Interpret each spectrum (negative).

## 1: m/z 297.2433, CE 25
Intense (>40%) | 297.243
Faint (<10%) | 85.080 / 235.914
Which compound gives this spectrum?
Tentative composition C18H33O3-. This scan alone may not settle the call. Retention time: 21.5 min.

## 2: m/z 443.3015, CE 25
Intense (>40%) | 113.023 [C5H5O3-]
Moderate (10-40%) | 88.023 / 89.914 / 136.179 / 330.344
What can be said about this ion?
Tentative composition C24H43O7-. (p = 0.50). Retention time: 21.5 min.

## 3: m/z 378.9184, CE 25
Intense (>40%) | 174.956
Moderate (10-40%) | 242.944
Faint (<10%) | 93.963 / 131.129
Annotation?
Reads as inorganic or metal-containing ion. (p = 0.65). Retention time: 21.5 min.

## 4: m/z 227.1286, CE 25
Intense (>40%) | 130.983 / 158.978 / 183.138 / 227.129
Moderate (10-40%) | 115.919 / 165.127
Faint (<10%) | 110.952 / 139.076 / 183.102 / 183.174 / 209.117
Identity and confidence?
Ion formula C12H19O4-; adduct and structure open. The spectrum may be mixed. Retention time: 21.5 min.

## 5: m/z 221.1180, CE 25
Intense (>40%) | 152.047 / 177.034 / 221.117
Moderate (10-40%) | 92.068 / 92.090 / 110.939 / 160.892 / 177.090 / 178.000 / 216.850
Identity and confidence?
Tentative composition C13H17O3-. This scan alone may not settle the call. The spectrum may be mixed. Retention time: 21.5 min.

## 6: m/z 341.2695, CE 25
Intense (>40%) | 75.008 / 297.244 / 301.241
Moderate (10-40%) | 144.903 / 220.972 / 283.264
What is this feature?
Tentative composition C20H37O4-. This scan alone may not settle the call. The spectrum may be mixed. Retention time: 21.5 min.

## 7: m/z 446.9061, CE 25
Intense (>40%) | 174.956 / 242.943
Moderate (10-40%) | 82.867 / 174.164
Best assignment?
Reads as inorganic or metal-containing ion. (p = 0.65). Retention time: 21.5 min.

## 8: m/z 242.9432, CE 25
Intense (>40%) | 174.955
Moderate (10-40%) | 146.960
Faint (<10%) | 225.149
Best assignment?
Reads as inorganic or metal-containing ion. This scan alone may not settle the call. (p = 0.78) The spectrum may be mixed. Retention time: 21.5 min.

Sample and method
Instrument: Thermo Q Exactive Plus Orbitrap
Run type: pooled QC
Method: negative mode, reversed phase C18
Sample: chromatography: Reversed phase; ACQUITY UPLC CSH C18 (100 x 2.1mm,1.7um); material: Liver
Dataset: Lipidomics study on the effect of LBP protein on hepatic lipid composition in mice
